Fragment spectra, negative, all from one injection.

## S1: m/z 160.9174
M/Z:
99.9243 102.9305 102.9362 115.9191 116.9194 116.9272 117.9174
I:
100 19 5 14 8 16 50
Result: Reads as inorganic or metal-containing ion. Estimated probability 0.80. The spectrum may be mixed. It comes off at 27.2 min. Energy setting: 21.5.

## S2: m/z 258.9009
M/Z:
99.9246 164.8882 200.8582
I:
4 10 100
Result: Reads as inorganic or metal-containing ion. This scan alone may not settle the call. Estimated probability 0.78. It comes off at 27.2 min. Energy setting: 21.5.

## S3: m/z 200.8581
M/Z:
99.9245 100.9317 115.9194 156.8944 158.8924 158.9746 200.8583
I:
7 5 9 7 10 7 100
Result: Reads as inorganic or metal-containing ion. Estimated probability 0.80. It comes off at 27.2 min. Energy setting: 21.5.

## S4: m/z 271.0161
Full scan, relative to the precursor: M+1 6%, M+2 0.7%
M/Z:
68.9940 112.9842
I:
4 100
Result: Reads as inorganic or metal-containing ion. Estimated probability 0.80. It comes off at 27.2 min. Energy setting: 21.5.

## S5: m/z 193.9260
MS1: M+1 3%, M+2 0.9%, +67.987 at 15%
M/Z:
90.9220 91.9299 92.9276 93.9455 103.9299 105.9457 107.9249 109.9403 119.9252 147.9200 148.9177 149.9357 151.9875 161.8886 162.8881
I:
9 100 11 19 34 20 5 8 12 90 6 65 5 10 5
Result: Reads as inorganic or metal-containing ion. Estimated probability 0.80. It comes off at 27.2 min. Energy setting: 21.5.

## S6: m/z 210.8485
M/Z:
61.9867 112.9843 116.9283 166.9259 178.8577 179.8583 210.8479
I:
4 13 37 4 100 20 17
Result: Reads as inorganic or metal-containing ion. Estimated probability 0.80. The spectrum may be mixed. It comes off at 27.2 min. Energy setting: 21.5.

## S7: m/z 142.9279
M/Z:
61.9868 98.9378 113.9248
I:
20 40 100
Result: Reads as inorganic or metal-containing ion. This scan alone may not settle the call. Estimated probability 0.78. The spectrum may be mixed. It comes off at 27.2 min. Energy setting: 21.5.

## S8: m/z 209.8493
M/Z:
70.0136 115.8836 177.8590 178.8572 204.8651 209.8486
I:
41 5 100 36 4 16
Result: Reads as inorganic or metal-containing ion. Estimated probability 0.80. It comes off at 27.2 min. Energy setting: 21.5.

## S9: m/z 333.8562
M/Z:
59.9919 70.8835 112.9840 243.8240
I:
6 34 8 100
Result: Reads as inorganic or metal-containing ion. Estimated probability 0.65. It comes off at 27.2 min. Energy setting: 21.5.

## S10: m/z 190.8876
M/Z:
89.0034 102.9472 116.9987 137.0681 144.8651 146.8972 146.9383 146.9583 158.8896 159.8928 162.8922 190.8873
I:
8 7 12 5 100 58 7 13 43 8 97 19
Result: Reads as inorganic or metal-containing ion. Estimated probability 0.80. The spectrum may be mixed. It comes off at 27.2 min. Energy setting: 21.5.

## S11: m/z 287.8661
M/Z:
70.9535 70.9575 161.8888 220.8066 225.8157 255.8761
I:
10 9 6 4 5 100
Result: Reads as inorganic or metal-containing ion. This scan alone may not settle the call. Estimated probability 0.78. It comes off at 27.2 min. Energy setting: 21.5.

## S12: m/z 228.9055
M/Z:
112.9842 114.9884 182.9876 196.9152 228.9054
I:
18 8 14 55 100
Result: Reads as inorganic or metal-containing ion. Estimated probability 0.80. It comes off at 27.2 min. Energy setting: 21.5.

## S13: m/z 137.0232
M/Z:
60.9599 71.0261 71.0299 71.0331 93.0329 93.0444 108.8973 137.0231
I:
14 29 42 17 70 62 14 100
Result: Reads as inorganic or metal-containing ion. This scan alone may not settle the call. Estimated probability 0.78. The spectrum may be mixed. It comes off at 27.2 min. Energy setting: 21.5.

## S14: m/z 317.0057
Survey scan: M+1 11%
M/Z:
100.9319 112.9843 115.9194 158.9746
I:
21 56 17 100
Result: Reads as inorganic or metal-containing ion. Estimated probability 0.80. It comes off at 27.2 min. Energy setting: 21.5.

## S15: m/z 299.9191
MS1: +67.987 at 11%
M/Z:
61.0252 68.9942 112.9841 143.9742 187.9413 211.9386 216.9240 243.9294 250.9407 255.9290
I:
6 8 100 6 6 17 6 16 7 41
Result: Reads as inorganic or metal-containing ion. Estimated probability 0.80. It comes off at 27.2 min. Energy setting: 21.5.

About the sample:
Organism or sample type: Solanum lycopersicum
MS platform: Thermo Q Exactive Plus Orbitrap
Run details: treatment: control (no waterlogging); method: C30 reversed phase, negative mode; extract: isopropanol/chloroform/methanol lipid extraction; material: roots; strain: Moneymaker; chromatography: Reversed phase; Thermo Accucore C30 (150 x 2.1mm,2.6um)
Project: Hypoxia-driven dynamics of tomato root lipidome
